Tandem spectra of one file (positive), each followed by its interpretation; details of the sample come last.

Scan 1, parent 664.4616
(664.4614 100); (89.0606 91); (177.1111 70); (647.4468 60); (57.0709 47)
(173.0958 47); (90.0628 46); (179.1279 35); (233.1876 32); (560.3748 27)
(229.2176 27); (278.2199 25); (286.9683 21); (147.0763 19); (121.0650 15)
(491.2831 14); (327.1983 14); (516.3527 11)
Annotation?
C34H66NO11+; most likely C34H62O11 as [M+NH4]+. No structure assigned. A better scan would help confirm this. Confidence 0.73. RT = 178 s.
Annotated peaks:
  89.0606 C4H9O2+
  121.0650 C8H9O+
  173.0958 C12H13O+
  177.1111 C8H17O4+
  179.1279 C8H19O4+
  327.1983 C24H25N+•
  491.2831 C24H43O10+
  516.3527 C27H50NO8+
  664.4614 C34H66NO11+ (precursor)
Chance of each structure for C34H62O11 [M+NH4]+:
  Oxtoxynol-10, CC(C)(C)CC(C)(C)c1ccc(OCCOCCOCCOCCOCCOCCOCCOCCOCCOCCO)cc1 0.28
  CC(C)(C)c1ccc(OCCOCCOCCOCCOCCOCCOCCOCCOCCOCCO)c(C(C)(C)C)c1 0.05
  not listed 0.67

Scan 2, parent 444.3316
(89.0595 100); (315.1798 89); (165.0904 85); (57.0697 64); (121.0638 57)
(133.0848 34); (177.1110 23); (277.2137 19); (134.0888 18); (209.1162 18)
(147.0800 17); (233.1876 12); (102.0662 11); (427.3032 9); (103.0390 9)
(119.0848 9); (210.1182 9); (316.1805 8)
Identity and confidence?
[M+NH4]+ of C24H42O6, probably CC(C)(C)CC(C)(C)c1ccc(OCCOCCOCCOCCOCCO)cc1. Likely class: Benzene and substituted derivatives. Confidence 0.76. RT = 194 s.
Annotated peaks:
  57.0697 C4H9+
  103.0390 C4H7O3+
  119.0848 C9H11+
  121.0638 C8H9O+
  147.0800 C10H11O+
  165.0904 C10H13O2+
  209.1162 C12H17O3+
  315.1798 C16H27O6+
  427.3032 C24H43O6+ (loss of NH3)
Chance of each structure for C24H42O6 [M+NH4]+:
  CC(C)(C)CC(C)(C)c1ccc(OCCOCCOCCOCCOCCO)cc1 0.76
  not listed 0.24

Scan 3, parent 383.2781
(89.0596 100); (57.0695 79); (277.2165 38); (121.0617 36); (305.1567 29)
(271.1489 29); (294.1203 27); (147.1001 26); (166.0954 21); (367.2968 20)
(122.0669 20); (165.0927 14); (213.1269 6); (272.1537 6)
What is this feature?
C22H39O5+; most likely C22H38O5 as [M+H]+. No structure assigned. RT = 196 s

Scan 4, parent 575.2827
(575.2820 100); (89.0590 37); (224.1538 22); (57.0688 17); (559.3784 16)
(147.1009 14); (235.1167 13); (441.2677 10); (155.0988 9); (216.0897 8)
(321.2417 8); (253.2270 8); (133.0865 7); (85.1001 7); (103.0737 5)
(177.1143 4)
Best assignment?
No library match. Formula: undetermined. Small ions: 133.0865 C6H13O3+, 89.0590 C4H9O2+. RT = 202 s

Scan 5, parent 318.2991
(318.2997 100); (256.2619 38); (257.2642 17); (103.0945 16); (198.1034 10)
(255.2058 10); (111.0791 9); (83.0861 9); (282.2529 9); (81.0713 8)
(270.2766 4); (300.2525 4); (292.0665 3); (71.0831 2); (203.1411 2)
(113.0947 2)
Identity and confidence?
Ion formula probably C18H40NO3+. A better scan would help confirm this. RT = 414 s

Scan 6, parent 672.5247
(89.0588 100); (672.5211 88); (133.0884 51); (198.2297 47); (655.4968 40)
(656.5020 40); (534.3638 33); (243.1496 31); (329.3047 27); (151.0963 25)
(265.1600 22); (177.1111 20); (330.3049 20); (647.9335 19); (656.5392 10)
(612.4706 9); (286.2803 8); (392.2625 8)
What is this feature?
Ion formula probably C34H74NO11+. Confidence 0.74. RT = 472 s.
Annotated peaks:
  89.0588 C4H9O2+
  151.0963 C6H15O4+
  177.1111 C8H17O4+
  265.1600 C19H21O+
  329.3047 C20H41O3+
  612.4706 C31H66NO10+ (loss of C3H8O)
  655.4968 C34H71O11+ (loss of NH3)
  672.5211 C34H74NO11+ (precursor)

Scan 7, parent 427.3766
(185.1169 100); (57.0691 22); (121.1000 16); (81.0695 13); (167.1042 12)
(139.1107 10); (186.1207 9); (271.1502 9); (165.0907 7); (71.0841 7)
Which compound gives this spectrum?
Ion formula C26H51O4+; adduct and structure open. A better scan would help confirm this. Confidence 0.95. RT = 612 s.
Annotated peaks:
  57.0691 C4H9+
  81.0695 C6H9+
  139.1107 C9H15O+
  165.0907 C10H13O2+
  185.1169 C10H17O3+
Chance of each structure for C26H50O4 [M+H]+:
  bis (2ethylhexyl) sebacate, CCCCC(CC)COC(=O)CCCCCCCCC(=O)OCC(CC)CCCC 0.11
  Dioctyl sebacate, CCCCCCCCOC(=O)CCCCCCCCC(=O)OCCCCCCCC 0.07
  bis(2-ethylhexyl) 2-ethyloctanedioate, CCCCC(CC)COC(=O)CCCCCC(CC)C(=O)OCC(CC)CCCC 0.03
  not listed 0.79

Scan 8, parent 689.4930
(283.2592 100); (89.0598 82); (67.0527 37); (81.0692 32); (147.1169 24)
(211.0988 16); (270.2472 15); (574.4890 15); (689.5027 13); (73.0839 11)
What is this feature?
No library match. Formula: undetermined. Small ions: 147.1169 C11H15+, 89.0598 C4H9O2+, 81.0692 C6H9+. RT = 632 s

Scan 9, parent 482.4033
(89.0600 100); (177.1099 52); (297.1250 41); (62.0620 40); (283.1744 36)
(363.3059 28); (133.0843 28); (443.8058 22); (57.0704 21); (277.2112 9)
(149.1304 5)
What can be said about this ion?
Ion formula C25H56NO7+; adduct and structure open. A better scan would help confirm this. Much of the strong signal is not assigned to this ion. RT = 684 s

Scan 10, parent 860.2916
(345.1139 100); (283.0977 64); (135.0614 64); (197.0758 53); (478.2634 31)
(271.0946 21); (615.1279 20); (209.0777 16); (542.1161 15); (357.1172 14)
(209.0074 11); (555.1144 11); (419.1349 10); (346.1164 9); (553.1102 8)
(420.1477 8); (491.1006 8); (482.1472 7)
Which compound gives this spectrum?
Ion formula probably C48H46NO14+. Confidence 0.57. RT = 712 s.
Annotated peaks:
  209.0074 C9H5O6+
  283.0977 C17H15O4+
  357.1172 C16H21O9+
  419.1349 C21H23O9+
  553.1102 C31H21O10+
  555.1144 C27H23O13+
  615.1279 C36H23O10+

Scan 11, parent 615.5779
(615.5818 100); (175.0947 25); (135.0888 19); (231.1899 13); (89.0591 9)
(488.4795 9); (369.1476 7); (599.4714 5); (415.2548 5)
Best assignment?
Ion formula probably C37H76NO5+. The selected precursor is its M+1 isotope peak. RT = 715 s

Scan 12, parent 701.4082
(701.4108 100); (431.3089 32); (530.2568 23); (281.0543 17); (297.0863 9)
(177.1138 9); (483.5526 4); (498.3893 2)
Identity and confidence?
Ion formula probably C42H63KO4P+. This ion alone may not settle the call. RT = 721 s

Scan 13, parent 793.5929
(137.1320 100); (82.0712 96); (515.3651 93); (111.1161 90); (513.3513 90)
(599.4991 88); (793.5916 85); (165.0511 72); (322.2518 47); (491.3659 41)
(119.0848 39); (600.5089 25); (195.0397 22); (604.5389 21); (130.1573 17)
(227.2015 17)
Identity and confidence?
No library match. Formula: undetermined. Small ions: 137.1320 C10H17+, 119.0848 C9H11+, 111.1161 C8H15+. RT = 810 s

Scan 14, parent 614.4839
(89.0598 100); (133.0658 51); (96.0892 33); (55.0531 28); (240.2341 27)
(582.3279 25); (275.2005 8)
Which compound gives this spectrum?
Ion formula probably C31H68NO10+. RT = 812 s

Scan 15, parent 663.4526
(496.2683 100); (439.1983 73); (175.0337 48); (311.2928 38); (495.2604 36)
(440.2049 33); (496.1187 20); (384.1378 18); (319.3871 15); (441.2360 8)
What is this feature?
Ion formula probably C42H64O4P+. A better scan would help confirm this. Much of the strong signal is not assigned to this ion. RT = 814 s

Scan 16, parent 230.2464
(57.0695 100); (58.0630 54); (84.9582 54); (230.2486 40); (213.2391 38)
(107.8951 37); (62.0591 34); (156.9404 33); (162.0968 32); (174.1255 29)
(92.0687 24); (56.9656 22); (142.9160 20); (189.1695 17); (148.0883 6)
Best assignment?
Ion formula probably C14H32NO+. A better scan would help confirm this. Much of the strong signal is not assigned to this ion. RT = 880 s

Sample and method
Sample origin: Tunicata
Mass spectrometer: 6545 Q-TOF LC/MS
Study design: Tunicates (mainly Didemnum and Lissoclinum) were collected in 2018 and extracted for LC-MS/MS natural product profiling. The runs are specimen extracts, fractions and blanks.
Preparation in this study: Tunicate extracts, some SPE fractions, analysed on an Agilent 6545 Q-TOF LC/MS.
Material: tunicate
Method: Agilent 6545 Q-TOF LC/MS
Dataset: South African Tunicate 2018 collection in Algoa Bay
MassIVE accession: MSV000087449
